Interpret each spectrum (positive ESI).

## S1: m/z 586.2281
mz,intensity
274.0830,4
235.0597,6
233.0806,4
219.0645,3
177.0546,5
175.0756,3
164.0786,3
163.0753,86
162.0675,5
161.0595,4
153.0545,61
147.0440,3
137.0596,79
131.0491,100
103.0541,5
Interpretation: Ranked ion formulas (unconfirmed): C30H36NO11+ (90% of fragment height). Low-mass fragments fit 103.0541 C8H7+. Retention 175 s.

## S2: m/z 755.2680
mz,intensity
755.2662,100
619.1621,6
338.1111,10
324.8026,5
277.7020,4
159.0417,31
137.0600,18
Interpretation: Unknown. Retention 179 s.

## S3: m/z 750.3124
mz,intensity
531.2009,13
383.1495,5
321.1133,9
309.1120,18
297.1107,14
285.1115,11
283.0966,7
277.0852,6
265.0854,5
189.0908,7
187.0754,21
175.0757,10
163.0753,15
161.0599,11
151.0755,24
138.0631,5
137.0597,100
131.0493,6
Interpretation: Ranked ion formulas (unconfirmed): C28H52N3O20+ (100% of fragment height); C40H48NO13+ (97% of fragment height). Retention 179 s.

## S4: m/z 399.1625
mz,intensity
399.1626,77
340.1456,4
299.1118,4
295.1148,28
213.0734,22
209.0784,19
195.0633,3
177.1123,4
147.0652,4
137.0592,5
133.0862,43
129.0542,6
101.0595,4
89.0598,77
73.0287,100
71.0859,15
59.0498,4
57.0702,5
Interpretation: Likely formula C17H28O9 ([M+Na]+, ion C17H28NaO9+). Class: Carboxylic acids and derivatives. A better scan would help confirm this. Estimated probability 0.87. Retention 186 s.
Chance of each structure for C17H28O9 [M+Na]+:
  COC(=O)CC(C)OC(=O)CC(C)OC(=O)CC(C)OC(=O)CC(C)O (in silico) 16%
  other 84%
Fragment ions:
  57.0702: C4H9+
  59.0498: C3H7O+
  71.0859: C5H11+
  73.0287: C3H5O2+
  89.0598: C4H9O2+
  101.0595: C5H9O2+
  129.0542: C6H9O3+
  133.0862: C6H13O3+
  137.0592: C8H9O2+
  177.1123: C8H17O4+
  209.0784: C9H14NaO4+
  213.0734: C8H14NaO5+
  295.1148: C13H20NaO6+
  399.1626: C17H28NaO9+ (precursor)

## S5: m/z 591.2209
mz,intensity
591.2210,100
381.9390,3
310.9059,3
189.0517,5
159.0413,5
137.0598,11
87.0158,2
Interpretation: Tentative composition C31H36NaO10+. A better scan would help confirm this. Estimated probability 0.61. Retention 187 s.
Fragment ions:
  137.0598: C8H9O2+
  159.0413: C8H8NaO2+
  189.0517: C9H10NaO3+
  591.2210: C31H36NaO10+ (precursor)

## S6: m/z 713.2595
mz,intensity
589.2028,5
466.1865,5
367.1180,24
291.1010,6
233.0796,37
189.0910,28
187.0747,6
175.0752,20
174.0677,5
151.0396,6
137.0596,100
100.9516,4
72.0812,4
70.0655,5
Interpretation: Tentative composition C40H41O12+. This ion alone may not settle the call. Estimated probability 0.84. Retention 193 s.
Fragment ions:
  137.0596: C8H9O2+
  151.0396: C8H7O3+
  175.0752: C11H11O2+
  187.0747: C12H11O2+
  189.0910: C12H13O2+
  233.0796: C13H13O4+
  291.1010: C19H15O3+
  367.1180: C21H19O6+

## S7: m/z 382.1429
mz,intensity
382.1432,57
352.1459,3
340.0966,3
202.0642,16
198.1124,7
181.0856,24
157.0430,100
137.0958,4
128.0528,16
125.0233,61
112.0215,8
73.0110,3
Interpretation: [M+H]+ of C17H23N3O5S; a weak lead is CCCC(NC(=O)C1(C)CSC(C(C)=NO)=N1)c1cc(OC)cc(=O)o1 or something close to it. Estimated probability 0.52. Retention 193 s.
Chance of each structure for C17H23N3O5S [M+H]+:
  CCCC(NC(=O)C1(C)CSC(C(C)=NO)=N1)c1cc(OC)cc(=O)o1 37%
  CCCC(NC(=O)C1CSC(C(C)=NOC)=N1)c1cc(OC)cc(=O)o1 3%
  other 60%
Fragment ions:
  112.0215: C5H6NS+
  125.0233: C6H5O3+
  128.0528: C6H10NS+
  137.0958: C9H13O+
  157.0430: C6H9N2OS+
  181.0856: C10H13O3+
  198.1124: C10H16NO3+
  382.1432: C17H24N3O5S+ (precursor)

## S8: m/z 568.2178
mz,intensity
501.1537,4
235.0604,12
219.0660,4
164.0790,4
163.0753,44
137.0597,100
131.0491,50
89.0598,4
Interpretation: Tentative composition C30H34NO10+. This ion alone may not settle the call. Estimated probability 0.71. Retention 196 s.
Fragment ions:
  89.0598: C4H9O2+
  131.0491: C9H7O+
  137.0597: C8H9O2+
  163.0753: C10H11O2+
  219.0660: C12H11O4+
  235.0604: C12H11O5+
  501.1537: C29H25O8+ (CH9NO2 lost)

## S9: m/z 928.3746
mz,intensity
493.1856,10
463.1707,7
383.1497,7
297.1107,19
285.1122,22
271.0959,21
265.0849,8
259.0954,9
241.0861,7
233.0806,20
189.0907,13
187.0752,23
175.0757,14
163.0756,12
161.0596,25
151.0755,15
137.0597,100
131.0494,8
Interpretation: Tentative composition C50H58NO16+. Estimated probability 0.51. Retention 199 s.
Fragment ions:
  131.0494: C9H7O+
  137.0597: C8H9O2+
  151.0755: C9H11O2+
  161.0596: C10H9O2+
  163.0756: C10H11O2+
  175.0757: C11H11O2+
  187.0752: C12H11O2+
  189.0907: C12H13O2+
  233.0806: C13H13O4+
  241.0861: C15H13O3+
  259.0954: C15H15O4+
  265.0849: C17H13O3+
  271.0959: C16H15O4+
  285.1122: C17H17O4+
  297.1107: C18H17O4+
  383.1497: C22H23O6+
  463.1707: C34H23O2+
  493.1856: C28H29O8+

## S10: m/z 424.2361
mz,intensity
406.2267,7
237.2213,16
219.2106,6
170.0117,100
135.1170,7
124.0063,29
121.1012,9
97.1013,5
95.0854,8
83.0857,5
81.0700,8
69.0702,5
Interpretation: Ranked ion formulas (unconfirmed): C19H38NO7S+ (98% of fragment height). Low-mass fragments fit 135.1170 C10H15+, 121.1012 C9H13+, 97.1013 C7H13+, 95.0854 C7H11+, 81.0700 C6H9+, 69.0702 C5H9+. Retention 200 s.

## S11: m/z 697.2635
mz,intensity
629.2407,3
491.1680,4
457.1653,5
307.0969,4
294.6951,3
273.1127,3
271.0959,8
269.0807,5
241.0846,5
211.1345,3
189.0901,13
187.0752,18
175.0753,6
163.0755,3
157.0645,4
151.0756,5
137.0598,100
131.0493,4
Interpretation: Tentative composition C40H41O11+. This ion alone may not settle the call. Estimated probability 0.61. Retention 205 s.
Fragment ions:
  137.0598: C8H9O2+
  151.0756: C9H11O2+
  175.0753: C11H11O2+
  187.0752: C12H11O2+
  189.0901: C12H13O2+
  241.0846: C15H13O3+
  269.0807: C16H13O4+
  271.0959: C16H15O4+
  457.1653: C28H25O6+

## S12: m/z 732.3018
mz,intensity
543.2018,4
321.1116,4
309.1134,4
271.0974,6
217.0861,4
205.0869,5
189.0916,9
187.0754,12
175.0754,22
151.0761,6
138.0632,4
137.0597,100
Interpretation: [M+NH4]+ of C40H42O12; a weak lead is COc1cc(C2OCC3C(c4cc(OC)c(O)c(-c5cc(C6OCC7C(c8ccc(O)c(OC)c8)OCC67)cc(OC)c5O)c4)OCC23)ccc1O or something close to it. Estimated probability 0.51. Retention 206 s.
Chance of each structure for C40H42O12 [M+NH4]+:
  COc1cc(C2OCC3C(c4cc(OC)c(O)c(-c5cc(C6OCC7C(c8ccc(O)c(OC)c8)OCC67)cc(OC)c5O)c4)OCC23)ccc1O 39%
  other 61%
Fragment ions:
  137.0597: C8H9O2+
  151.0761: C9H11O2+
  175.0754: C11H11O2+
  187.0754: C12H11O2+
  189.0916: C12H13O2+
  205.0869: C12H13O3+
  217.0861: C13H13O3+
  271.0974: C16H15O4+

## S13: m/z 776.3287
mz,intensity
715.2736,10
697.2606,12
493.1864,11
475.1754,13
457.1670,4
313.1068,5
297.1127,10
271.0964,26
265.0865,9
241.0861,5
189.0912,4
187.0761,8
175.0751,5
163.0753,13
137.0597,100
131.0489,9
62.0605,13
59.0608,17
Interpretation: Low-mass fragments fit 62.0605 C2H8NO+, 59.0608 C2H7N2+. Retention 208 s.

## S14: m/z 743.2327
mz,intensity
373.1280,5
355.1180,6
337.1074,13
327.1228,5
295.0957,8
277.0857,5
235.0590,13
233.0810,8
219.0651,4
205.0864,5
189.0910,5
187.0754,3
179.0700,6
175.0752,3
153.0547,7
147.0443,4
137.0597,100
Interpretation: Ranked ion formulas (unconfirmed): C40H39O14+ (97% of fragment height). If right, neutral C40H38O14, [M+H]+. Assuming C40H39O14+: assigned ions: 373.1280 C20H21O7+, 355.1180 C20H19O6+, 337.1074 C20H17O5+, 327.1228 C19H19O5+, 295.0957 C18H15O4+, 277.0857 C18H13O3+, 235.0590 C12H11O5+, 233.0810 C13H13O4+, 205.0864 C12H13O3+, 189.0910 C12H13O2+, 179.0700 C10H11O3+, 153.0547 C8H9O3+, 137.0597 C8H9O2+. Retention 210 s.

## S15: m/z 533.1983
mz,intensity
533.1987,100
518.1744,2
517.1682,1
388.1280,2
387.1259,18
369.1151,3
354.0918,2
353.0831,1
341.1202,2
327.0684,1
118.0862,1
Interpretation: Tentative composition C25H34NaO11+. Estimated probability 0.52. Retention 230 s.
Fragment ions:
  341.1202: C14H22NaO8+
  369.1151: C15H22NaO9+
  387.1259: C15H24NaO10+
  517.1682: C24H30NaO11+ (CH4 lost)
  518.1744: C24H31NaO11+•
  533.1987: C25H34NaO11+ (precursor)

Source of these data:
Source given for the study: environmental samples
MS platform: Q Exactive
Preparation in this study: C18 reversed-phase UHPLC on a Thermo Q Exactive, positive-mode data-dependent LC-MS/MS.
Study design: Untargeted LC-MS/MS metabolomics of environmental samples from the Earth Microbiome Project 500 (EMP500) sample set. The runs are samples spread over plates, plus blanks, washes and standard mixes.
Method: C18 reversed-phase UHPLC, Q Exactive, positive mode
Dataset: EMP 500 Metabolomics
